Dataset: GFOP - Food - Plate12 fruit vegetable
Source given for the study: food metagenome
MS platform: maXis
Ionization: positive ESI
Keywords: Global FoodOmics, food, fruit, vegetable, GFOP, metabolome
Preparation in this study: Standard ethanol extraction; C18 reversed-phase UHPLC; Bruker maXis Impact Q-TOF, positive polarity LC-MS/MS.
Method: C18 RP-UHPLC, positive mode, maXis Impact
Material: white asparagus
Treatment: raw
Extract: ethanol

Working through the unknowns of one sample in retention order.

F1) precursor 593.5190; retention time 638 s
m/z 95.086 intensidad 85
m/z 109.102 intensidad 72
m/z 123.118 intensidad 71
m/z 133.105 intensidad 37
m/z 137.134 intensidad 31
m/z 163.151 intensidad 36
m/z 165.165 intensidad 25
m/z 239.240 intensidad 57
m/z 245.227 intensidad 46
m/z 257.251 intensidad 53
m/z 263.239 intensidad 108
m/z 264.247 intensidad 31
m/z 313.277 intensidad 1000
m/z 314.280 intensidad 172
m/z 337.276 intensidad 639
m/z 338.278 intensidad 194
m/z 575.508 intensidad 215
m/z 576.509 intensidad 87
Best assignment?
Best ion formula, uncertain: C37H69O5+.
Annotated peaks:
  m/z 95.086 C7H11+
  m/z 109.102 C8H13+
  m/z 123.118 C9H15+
  m/z 245.227 C18H29+
  m/z 263.239 C18H31O+
  m/z 313.277 C19H37O3+
  m/z 337.276 C21H37O3+
  m/z 575.508 C37H67O4+ (H2O lost)

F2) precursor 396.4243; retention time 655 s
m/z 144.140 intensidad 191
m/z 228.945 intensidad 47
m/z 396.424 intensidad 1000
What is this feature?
Best ion formula, uncertain: C26H54NO+. A better scan would help confirm this.

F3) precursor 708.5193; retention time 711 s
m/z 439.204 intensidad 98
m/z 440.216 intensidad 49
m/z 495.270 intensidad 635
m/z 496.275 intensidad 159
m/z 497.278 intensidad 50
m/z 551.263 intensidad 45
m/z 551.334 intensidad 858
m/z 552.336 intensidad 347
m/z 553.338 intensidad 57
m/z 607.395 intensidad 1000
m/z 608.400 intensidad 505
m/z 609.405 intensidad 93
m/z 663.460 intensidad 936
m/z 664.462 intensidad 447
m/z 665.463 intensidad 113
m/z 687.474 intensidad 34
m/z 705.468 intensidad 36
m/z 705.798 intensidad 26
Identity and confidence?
Losses from the precursor: C2H7N to 663.460. Formula candidates: C37H75NO9P+, score 0.28.

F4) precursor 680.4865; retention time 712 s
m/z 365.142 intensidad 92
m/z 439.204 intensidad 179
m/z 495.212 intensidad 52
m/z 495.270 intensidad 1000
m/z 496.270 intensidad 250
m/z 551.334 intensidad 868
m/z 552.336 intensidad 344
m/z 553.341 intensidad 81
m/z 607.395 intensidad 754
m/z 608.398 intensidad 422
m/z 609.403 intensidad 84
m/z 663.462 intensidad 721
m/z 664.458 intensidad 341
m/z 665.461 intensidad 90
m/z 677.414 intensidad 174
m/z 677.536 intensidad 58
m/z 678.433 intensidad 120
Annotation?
[M+NH4]+ of C42H63O4P; best candidate, uncertain: Tris(2,4-di-tert-butylphenyl)phosphate, CC(C)(C)c1ccc(OP(=O)(Oc2ccc(C(C)(C)C)cc2C(C)(C)C)Oc2ccc(C(C)(C)C)cc2C(C)(C)C)c(C(C)(C)C)c1. A better scan would help confirm this. (p = 0.65).
Ranked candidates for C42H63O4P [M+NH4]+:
  Tris(2,4-di-tert-butylphenyl)phosphate, CC(C)(C)c1ccc(OP(=O)(Oc2ccc(C(C)(C)C)cc2C(C)(C)C)Oc2ccc(C(C)(C)C)cc2C(C)(C)C)c(C(C)(C)C)c1: 0.65
  not listed: 0.35
Annotated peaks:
  m/z 439.204 C26H32O4P+
  m/z 495.270 C30H40O4P+ (C12H27N lost)
  m/z 607.395 C38H56O4P+ (C4H11N lost)

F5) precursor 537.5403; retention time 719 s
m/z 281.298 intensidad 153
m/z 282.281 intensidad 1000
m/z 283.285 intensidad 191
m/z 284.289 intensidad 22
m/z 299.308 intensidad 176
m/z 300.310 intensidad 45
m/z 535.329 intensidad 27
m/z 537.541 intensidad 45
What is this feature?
Tentatively N-[2-(hexadecanoylamino)ethyl]hexadecanamide, CCCCCCCCCCCCCCCC(=O)NCCNC(=O)CCCCCCCCCCCCCCC or a related isomer (C34H68N2O2, [M+H]+). Class: Fatty Acyls. (p = 0.68).
Ranked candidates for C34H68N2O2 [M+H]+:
  N-[2-(hexadecanoylamino)ethyl]hexadecanamide, CCCCCCCCCCCCCCCC(=O)NCCNC(=O)CCCCCCCCCCCCCCC: 0.68
  not listed: 0.32
Annotated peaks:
  m/z 281.298 C18H37N2+
  m/z 282.281 C18H36NO+
  m/z 299.308 C18H39N2O+

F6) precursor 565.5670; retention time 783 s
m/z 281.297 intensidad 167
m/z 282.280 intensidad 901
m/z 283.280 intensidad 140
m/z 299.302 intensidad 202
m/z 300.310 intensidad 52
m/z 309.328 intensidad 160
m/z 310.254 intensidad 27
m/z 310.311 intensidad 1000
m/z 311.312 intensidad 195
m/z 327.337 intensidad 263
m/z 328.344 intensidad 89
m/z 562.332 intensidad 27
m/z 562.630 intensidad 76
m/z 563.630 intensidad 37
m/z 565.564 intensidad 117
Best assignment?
Tentatively N-[2-(hexadecanoylamino)ethyl]octadecanamide, CCCCCCCCCCCCCCCCCC(=O)NCCNC(=O)CCCCCCCCCCCCCCC or a related isomer (C36H72N2O2, [M+H]+). Class: Fatty Acyls. (p = 0.58).
Ranked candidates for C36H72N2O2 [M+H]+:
  N-[2-(hexadecanoylamino)ethyl]octadecanamide, CCCCCCCCCCCCCCCCCC(=O)NCCNC(=O)CCCCCCCCCCCCCCC: 0.58
  not listed: 0.42
Annotated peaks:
  m/z 281.297 C18H37N2+
  m/z 282.280 C18H36NO+
  m/z 299.302 C18H39N2O+
  m/z 309.328 C20H41N2+
  m/z 310.311 C20H40NO+
  m/z 327.337 C20H43N2O+
  m/z 565.564 C36H73N2O2+ precursor

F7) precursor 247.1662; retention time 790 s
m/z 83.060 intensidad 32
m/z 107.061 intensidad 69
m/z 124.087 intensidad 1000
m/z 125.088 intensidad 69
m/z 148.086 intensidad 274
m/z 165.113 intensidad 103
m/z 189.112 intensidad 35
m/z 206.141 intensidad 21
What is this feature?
Best ion formula, uncertain: C12H19N6+. (p = 0.74).
Annotated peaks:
  m/z 107.061 C6H7N2+ (C6H12N4 lost)
  m/z 124.087 C6H10N3+ (C6H9N3 lost)
  m/z 148.086 C8H10N3+ (C4H9N3 lost)
  m/z 165.113 C8H13N4+ (C4H6N2 lost)

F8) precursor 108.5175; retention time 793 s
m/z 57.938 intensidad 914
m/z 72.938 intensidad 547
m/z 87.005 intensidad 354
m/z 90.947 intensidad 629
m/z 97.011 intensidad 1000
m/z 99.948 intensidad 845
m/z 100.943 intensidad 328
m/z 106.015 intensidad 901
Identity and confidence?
Likely inorganic or metal-containing ion. A better scan would help confirm this. (p = 0.78)

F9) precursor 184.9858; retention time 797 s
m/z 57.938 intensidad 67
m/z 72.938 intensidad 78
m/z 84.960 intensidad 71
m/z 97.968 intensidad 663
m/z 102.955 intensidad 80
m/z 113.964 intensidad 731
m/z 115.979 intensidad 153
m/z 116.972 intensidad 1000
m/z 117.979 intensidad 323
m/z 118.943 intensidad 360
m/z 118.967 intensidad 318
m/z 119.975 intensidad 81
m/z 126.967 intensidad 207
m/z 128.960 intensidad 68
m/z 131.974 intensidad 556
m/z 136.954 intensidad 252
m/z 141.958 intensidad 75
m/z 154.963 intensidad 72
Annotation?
Likely inorganic or metal-containing ion. (p = 0.80)

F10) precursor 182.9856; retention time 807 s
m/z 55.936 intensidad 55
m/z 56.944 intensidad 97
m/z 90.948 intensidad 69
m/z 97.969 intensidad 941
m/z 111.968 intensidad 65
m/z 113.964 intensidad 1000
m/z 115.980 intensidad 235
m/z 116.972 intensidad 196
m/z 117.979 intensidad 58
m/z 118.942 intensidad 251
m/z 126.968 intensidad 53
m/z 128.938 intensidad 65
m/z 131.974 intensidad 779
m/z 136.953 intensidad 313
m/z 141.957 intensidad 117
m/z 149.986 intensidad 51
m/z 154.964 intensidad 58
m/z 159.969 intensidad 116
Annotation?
Likely inorganic or metal-containing ion. (p = 0.80)
